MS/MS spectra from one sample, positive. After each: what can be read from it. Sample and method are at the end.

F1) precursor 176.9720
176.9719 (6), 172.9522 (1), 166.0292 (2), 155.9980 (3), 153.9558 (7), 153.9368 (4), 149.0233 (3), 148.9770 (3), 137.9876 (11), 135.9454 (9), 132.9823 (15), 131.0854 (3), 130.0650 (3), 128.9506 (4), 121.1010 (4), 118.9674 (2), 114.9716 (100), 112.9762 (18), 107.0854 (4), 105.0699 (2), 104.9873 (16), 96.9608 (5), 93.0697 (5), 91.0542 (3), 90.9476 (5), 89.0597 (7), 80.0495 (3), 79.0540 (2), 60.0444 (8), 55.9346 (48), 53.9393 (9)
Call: Reads as inorganic or metal-containing ion. Confidence 0.80. Collision energy 25.

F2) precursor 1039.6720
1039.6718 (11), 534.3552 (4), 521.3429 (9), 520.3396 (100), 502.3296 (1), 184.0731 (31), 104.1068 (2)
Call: Best ion formula, uncertain: C52H101N2O14P2+. Much of the strong signal is not assigned to this ion. Collision energy 10.

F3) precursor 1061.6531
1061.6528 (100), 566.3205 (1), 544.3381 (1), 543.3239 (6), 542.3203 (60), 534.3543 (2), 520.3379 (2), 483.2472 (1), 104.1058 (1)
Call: Best ion formula, uncertain: C52H100N2NaO14P2+. This scan alone may not settle the call. Collision energy 10.

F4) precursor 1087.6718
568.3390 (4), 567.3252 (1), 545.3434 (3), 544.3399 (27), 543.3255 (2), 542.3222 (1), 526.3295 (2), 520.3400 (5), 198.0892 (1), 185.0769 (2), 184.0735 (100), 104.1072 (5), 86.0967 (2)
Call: Best ion formula, uncertain: C56H101N2O14P2+. Likely class: Glycerophospholipids. Confidence 0.85. Collision energy 20.
Assigned peaks: 184.0735 C5H15NO4P+; 104.1072 C5H14NO+

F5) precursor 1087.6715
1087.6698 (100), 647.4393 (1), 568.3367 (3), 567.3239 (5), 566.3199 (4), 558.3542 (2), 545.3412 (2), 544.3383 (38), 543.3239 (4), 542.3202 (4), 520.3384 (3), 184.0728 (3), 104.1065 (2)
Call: Ion formula C56H101N2O14P2+; adduct and structure open. Collision energy 10.

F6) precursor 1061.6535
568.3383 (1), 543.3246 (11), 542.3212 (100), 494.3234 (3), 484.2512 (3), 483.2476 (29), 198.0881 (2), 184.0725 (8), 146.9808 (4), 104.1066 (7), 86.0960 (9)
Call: Best ion formula, uncertain: C52H100N2NaO14P2+. This scan alone may not settle the call. Much of the strong signal is not assigned to this ion. Collision energy 20.

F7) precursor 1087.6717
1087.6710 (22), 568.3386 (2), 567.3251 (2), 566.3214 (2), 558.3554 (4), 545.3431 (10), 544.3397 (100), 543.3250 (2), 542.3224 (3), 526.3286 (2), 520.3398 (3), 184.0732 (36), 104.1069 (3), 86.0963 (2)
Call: Ion formula C56H101N2O14P2+; adduct and structure open. Much of the strong signal is not assigned to this ion. Collision energy 10.

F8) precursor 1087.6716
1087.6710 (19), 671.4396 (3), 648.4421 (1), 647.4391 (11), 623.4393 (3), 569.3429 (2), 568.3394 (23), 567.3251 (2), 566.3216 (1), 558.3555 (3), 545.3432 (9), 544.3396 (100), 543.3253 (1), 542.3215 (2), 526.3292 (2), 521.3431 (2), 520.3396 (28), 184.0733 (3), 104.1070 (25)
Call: Best ion formula, uncertain: C56H101N2O14P2+. This scan alone may not settle the call. Much of the strong signal is not assigned to this ion. Collision energy 10.

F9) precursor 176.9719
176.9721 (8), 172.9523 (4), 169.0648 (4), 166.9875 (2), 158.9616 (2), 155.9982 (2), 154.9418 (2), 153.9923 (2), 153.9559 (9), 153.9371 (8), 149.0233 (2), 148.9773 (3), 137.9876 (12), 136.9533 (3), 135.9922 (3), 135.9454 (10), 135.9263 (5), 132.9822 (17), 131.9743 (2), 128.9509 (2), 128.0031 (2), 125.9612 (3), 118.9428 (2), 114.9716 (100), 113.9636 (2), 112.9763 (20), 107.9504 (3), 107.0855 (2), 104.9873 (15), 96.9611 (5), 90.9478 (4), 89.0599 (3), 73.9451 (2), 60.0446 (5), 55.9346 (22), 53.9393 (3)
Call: Reads as inorganic or metal-containing ion. Confidence 0.80. Collision energy 25.

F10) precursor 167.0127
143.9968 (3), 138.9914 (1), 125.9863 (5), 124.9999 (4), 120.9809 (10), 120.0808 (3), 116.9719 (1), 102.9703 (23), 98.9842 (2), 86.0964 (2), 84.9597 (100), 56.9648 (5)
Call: Reads as inorganic or metal-containing ion. Confidence 0.80. Collision energy 30.

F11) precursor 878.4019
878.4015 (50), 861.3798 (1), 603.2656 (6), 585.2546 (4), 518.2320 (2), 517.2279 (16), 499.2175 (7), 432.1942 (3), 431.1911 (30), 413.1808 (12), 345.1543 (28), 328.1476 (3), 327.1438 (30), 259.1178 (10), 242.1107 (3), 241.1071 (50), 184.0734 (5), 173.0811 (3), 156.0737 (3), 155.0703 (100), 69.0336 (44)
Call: C40H64NO20+; most likely C40H60O20 as [M+NH4]+. No structure assigned. Confidence 0.74. Collision energy 10.
Ranked candidates for C40H60O20 [M+NH4]+: CC1CC(=O)OC(C)CC(=O)OC(C)CC(=O)OC(C)CC(=O)OC(C)CC(=O)OC(C)CC(=O)OC(C)CC(=O)OC(C)CC(=O)OC(C)CC(=O)OC(C)CC(=O)O1 (in silico), p=0.19; other, p=0.81
Assigned peaks: 878.4015 C40H64NO20+ precursor; 603.2656 C28H43O14+; 517.2279 C24H37O12+; 499.2175 C24H35O11+; 431.1911 C20H31O10+; 413.1808 C20H29O9+; 345.1543 C16H25O8+; 327.1438 C16H23O7+; 259.1178 C12H19O6+; 241.1071 C12H17O5+; 155.0703 C8H11O3+; 69.0336 C4H5O+

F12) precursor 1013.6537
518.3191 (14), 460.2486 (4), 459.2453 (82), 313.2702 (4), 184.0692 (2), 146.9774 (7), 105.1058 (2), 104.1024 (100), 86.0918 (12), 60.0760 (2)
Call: Ion formula C48H100N2NaO14P2+; adduct and structure open. Much of the strong signal is not assigned to this ion. Collision energy 30.

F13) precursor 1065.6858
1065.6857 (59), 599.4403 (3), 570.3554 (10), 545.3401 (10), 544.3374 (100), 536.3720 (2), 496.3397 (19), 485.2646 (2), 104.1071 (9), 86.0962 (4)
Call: Ion formula C52H104N2NaO14P2+; adduct and structure open. Much of the strong signal is not assigned to this ion. Collision energy 10.

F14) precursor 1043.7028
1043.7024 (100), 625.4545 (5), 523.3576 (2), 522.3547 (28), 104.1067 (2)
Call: Ion formula C52H105N2O14P2+; adduct and structure open. This scan alone may not settle the call. Collision energy 10.

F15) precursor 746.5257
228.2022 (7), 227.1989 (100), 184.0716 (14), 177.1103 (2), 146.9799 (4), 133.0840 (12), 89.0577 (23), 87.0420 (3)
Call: C36H76NO14+; most likely C36H72O14 as [M+NH4]+. No structure assigned. Collision energy 30.

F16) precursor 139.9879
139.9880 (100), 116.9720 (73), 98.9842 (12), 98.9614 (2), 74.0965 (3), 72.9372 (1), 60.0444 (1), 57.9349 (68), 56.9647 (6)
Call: Reads as inorganic or metal-containing ion. Confidence 0.80. Collision energy 25.

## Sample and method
Species named by the depositors: Homo sapiens
Data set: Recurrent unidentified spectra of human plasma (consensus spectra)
